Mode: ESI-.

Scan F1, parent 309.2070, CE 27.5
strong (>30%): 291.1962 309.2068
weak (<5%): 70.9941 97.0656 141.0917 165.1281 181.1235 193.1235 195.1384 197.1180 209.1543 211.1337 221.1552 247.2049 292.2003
Ion formula C18H29O4-; adduct and structure open.

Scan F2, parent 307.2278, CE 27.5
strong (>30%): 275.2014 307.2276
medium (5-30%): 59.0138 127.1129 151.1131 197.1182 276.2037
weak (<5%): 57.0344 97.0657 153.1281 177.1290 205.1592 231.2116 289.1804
Likely formula C19H32O3 ([M-H]-, ion C19H31O3-).

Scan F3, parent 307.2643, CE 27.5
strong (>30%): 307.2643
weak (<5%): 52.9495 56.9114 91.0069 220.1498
Best ion formula, uncertain: C20H35O2-.

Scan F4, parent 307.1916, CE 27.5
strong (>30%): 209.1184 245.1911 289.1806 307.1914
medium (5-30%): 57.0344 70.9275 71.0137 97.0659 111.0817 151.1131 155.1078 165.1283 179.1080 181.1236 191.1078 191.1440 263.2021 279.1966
Ion formula C18H27O4-; adduct and structure open. Confidence 1.00.
Peaks:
  57.0344: C3H5O-
  71.0137: C3H3O2-
  97.0659: C6H9O-
  111.0817: C7H11O-
  151.1131: C10H15O-
  155.1078: C9H15O2-
  165.1283: C11H17O-
  179.1080: C11H15O2-
  181.1236: C11H17O2-
  191.1078: C12H15O2-
  191.1440: C13H19O-
  209.1184: C12H17O3- (loss of C6H10O)
  245.1911: C17H25O- (loss of CH2O3)
  263.2021: C17H27O2- (loss of CO2)
  279.1966: C17H27O3- (loss of CO)
  307.1914: C18H27O4- (precursor)

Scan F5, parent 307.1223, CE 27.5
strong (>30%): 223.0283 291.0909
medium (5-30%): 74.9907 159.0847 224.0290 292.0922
Candidate ion formulas, none certain: C13H23O6S- 0.84; C16H20ClN2O2- 0.08. The first would be C13H24O6S as [M-H]-. Under C13H23O6S-: fragment formulas: 291.0909 C12H19O6S-, 223.0283 C7H11O6S-, 159.0847 C8H15OS-, 74.9907 C2H3OS-. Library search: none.

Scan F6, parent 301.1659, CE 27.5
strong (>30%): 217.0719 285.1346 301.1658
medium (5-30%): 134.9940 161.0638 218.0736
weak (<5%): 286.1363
Candidate ion formulas, none certain: C15H25O6- 0.88. The first would be C15H26O6 as [M-H]-. Under C15H25O6-: assigned ions: 285.1346 C14H21O6-, 217.0719 C9H13O6-, 134.9940 C3H3O6-. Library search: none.

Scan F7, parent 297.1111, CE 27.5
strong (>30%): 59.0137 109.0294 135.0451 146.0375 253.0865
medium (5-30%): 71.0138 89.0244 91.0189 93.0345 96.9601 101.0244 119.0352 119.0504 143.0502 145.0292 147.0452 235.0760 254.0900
Small ions: 143.0502 C10H7O-, 119.0352 C4H7O4-, 109.0294 C6H5O2-, 101.0244 C4H5O3-, 93.0345 C6H5O-, 89.0244 C3H5O3-, 71.0138 C3H3O2-, 59.0137 C2H3O2-. Possible markers: 89.0244 (lactate). No formula scored well. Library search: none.

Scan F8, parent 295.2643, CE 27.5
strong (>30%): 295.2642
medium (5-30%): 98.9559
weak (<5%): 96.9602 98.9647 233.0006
Best ion formula, uncertain: C19H35O2-.

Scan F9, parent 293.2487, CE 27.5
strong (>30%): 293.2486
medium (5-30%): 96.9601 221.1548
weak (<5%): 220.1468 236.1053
Best ion formula, uncertain: C19H33O2-.

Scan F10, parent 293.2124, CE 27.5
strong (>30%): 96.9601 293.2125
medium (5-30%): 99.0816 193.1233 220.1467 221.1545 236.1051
Ion formula C18H29O3-; adduct and structure open.

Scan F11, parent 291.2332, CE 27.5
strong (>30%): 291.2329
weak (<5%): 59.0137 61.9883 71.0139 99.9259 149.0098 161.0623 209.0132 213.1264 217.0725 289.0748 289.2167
Small ions: 71.0139 C3H3O2-, 59.0137 C2H3O2-. No formula scored well. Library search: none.

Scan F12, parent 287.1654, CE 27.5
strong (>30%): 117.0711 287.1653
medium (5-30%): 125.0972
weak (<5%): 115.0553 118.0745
A weak lead: FA 18:6;O, C18H24O3, [M-H]-. Confidence 0.69.
Peaks:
  115.0553: C9H7-
  117.0711: C9H9-
  125.0972: C8H13O-
  287.1653: C18H23O3- (precursor)

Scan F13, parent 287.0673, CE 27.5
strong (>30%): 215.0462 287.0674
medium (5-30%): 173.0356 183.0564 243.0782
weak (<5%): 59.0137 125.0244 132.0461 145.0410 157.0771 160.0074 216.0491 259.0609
Best ion formula, uncertain: C14H11N2O5-. Confidence 0.77.
Peaks:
  59.0137: C2H3O2-
  125.0244: C6H5O3-
  132.0461: C8H6NO-
  145.0410: C8H5N2O-
  157.0771: C10H9N2-
  173.0356: C9H5N2O2-
  183.0564: C11H7N2O-
  215.0462: C11H7N2O3- (loss of C3H4O2)
  243.0782: C13H11N2O3- (loss of CO2)
  287.0674: C14H11N2O5- (precursor)

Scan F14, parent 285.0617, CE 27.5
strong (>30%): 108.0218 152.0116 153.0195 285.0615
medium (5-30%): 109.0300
Tentatively O=C(O)c1cc(OC2OCC(O)C(O)C2O)ccc1O or a related isomer (C12H14O8, [M-H]-). Confidence 0.53.
Structure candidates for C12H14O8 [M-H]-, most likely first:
  O=C(O)c1cc(OC2OCC(O)C(O)C2O)ccc1O 0.41
  2,3-dihydroxybenzoic acid, O=C(O)c1cccc(OC2OCC(O)C(O)C2O)c1O 0.04
  not listed 0.55
Peaks:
  108.0218: C6H4O2-•
  109.0300: C6H5O2-
  152.0116: C7H4O4-•
  153.0195: C7H5O4-
  285.0615: C12H13O8- (precursor)

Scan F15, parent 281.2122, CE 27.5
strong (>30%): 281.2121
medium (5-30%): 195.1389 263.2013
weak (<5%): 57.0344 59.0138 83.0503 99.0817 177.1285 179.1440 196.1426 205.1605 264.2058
A weak lead: FA 17:2;O, C17H30O3, [M-H]-. Confidence 0.65.
Peaks:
  57.0344: C3H5O-
  59.0138: C2H3O2-
  83.0503: C5H7O-
  99.0817: C6H11O-
  177.1285: C12H17O-
  179.1440: C12H19O-
  195.1389: C12H19O2- (loss of C5H10O)
  205.1605: C14H21O- (loss of C3H8O2)
  281.2121: C17H29O3- (precursor)

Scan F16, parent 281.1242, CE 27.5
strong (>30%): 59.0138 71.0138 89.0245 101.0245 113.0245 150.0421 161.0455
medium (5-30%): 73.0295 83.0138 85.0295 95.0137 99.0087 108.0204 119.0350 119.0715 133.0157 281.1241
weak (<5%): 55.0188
Likely formula C11H22O8 ([M-H]-, ion C11H21O8-). Confidence 0.98.
Structure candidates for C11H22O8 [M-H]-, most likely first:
  CC(O)C(O)CCOC1OC(CO)C(O)C(O)C1O 0.06
  CC(C)(O)C(O)COC1OC(CO)C(O)C(O)C1O (in silico) 0.05
  not listed 0.89
Peaks:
  55.0188: C3H3O-
  59.0138: C2H3O2-
  71.0138: C3H3O2-
  73.0295: C3H5O2-
  83.0138: C4H3O2-
  85.0295: C4H5O2-
  89.0245: C3H5O3-
  95.0137: C5H3O2-
  99.0087: C4H3O3-
  101.0245: C4H5O3-
  113.0245: C5H5O3-
  119.0350: C4H7O4-
  119.0715: C5H11O3-
  161.0455: C6H9O5-
  281.1241: C11H21O8- (precursor)

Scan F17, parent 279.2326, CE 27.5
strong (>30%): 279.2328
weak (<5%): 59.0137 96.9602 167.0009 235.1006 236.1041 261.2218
Precursor loses H2O to 261.2218. Small ions: 59.0137 C2H3O2-. No formula scored well. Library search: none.

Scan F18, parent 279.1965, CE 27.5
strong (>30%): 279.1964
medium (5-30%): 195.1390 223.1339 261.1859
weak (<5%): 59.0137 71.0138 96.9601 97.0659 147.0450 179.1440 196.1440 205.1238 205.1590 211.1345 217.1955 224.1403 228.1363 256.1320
Likely the lipid FA 17:3;O (C17H28O3, [M-H]-). Confidence 0.74.
Peaks:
  59.0137: C2H3O2-
  71.0138: C3H3O2-
  97.0659: C6H9O-
  147.0450: C9H7O2-
  179.1440: C12H19O-
  195.1390: C12H19O2- (loss of C5H8O)
  205.1238: C13H17O2- (loss of C4H10O)
  211.1345: C12H19O3- (loss of C5H8)
  223.1339: C13H19O3- (loss of C4H8)
  261.1859: C17H25O2- (loss of H2O)
  279.1964: C17H27O3- (precursor)

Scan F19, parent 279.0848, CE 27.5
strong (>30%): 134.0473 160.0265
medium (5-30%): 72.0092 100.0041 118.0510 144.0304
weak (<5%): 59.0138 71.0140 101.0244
[M-H]- of C10H12N6O4; best candidate, uncertain: 3-hydroxy-2-(7H-purin-6-ylcarbamoylamino)butanoic acid, CC(O)C(NC(=O)Nc1ncnc2nc[nH]c12)C(=O)O. Confidence 0.51.
Structure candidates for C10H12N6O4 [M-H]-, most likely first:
  3-hydroxy-2-(7H-purin-6-ylcarbamoylamino)butanoic acid, CC(O)C(NC(=O)Nc1ncnc2nc[nH]c12)C(=O)O 0.51
  CC(O)C(NC(=O)Nc1ncnc2[nH]ncc12)C(=O)O 0.05
  not listed 0.44
Peaks:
  59.0138: C2H3O2-
  71.0140: C3H3O2-
  72.0092: C2H2NO2-
  100.0041: C3H2NO3-
  101.0244: C4H5O3-
  118.0510: C4H8NO3-
  134.0473: C5H4N5-
  144.0304: C5H6NO4-

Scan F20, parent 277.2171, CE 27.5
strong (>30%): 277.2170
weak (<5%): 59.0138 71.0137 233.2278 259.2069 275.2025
Likely formula C18H30O2 ([M-H]-, ion C18H29O2-). Class: Fatty Acyls. Confidence 0.96.
Peaks:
  59.0138: C2H3O2-
  71.0137: C3H3O2-
  233.2278: C17H29- (loss of CO2)
  259.2069: C18H27O- (loss of H2O)
  277.2170: C18H29O2- (precursor)

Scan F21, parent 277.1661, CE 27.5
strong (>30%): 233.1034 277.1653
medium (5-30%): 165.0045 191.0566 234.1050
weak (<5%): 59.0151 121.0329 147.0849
Candidate ion formulas, none certain: C13H25O6- 0.89. The first would be C13H26O6 as [M-H]-. Under C13H25O6-: assigned ions: 233.1034 C10H17O6-, 191.0566 C7H11O6-. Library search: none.

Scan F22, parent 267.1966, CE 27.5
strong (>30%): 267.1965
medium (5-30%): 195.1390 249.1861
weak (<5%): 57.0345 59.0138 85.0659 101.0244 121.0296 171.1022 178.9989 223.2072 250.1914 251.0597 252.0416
A weak lead: FA 16:2;O, C16H28O3, [M-H]-. Confidence 0.62.
Peaks:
  57.0345: C3H5O-
  59.0138: C2H3O2-
  85.0659: C5H9O-
  101.0244: C4H5O3-
  121.0296: C7H5O2-
  171.1022: C9H15O3- (loss of C7H12)
  195.1390: C12H19O2- (loss of C4H8O)
  223.2072: C15H27O- (loss of CO2)
  249.1861: C16H25O2- (loss of H2O)
  267.1965: C16H27O3- (precursor)

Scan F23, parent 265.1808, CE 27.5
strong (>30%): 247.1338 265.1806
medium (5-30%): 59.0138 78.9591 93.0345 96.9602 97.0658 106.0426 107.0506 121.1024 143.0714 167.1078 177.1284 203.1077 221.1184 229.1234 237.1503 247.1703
Likely formula C16H26O3 ([M-H]-, ion C16H25O3-). Confidence 0.72.
Peaks:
  59.0138: C2H3O2-
  93.0345: C6H5O-
  97.0658: C6H9O-
  106.0426: C7H6O-•
  107.0506: C7H7O-
  121.1024: C9H13-
  143.0714: C7H11O3-
  167.1078: C10H15O2- (loss of C6H10O)
  177.1284: C12H17O- (loss of C4H8O2)
  203.1077: C13H15O2- (loss of C3H10O)
  221.1184: C13H17O3- (loss of C3H8)
  237.1503: C14H21O3- (loss of C2H4)
  247.1703: C16H23O2- (loss of H2O)
  265.1806: C16H25O3- (precursor)

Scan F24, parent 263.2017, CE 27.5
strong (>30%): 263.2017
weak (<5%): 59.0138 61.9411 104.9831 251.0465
Best ion formula, uncertain: C17H27O2-.

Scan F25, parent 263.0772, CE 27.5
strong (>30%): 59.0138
Likely formula C10H16O8 ([M-H]-, ion C10H15O8-). Confidence 0.81.
Peaks:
  59.0138: C2H3O2-

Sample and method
Source given for the study: Pterocarpus macrocarpus
Mass spectrometer: Q Exactive
Study: Reference metabolome of Pterocarpus macrocarpus, several tissues, redundant spectra removed
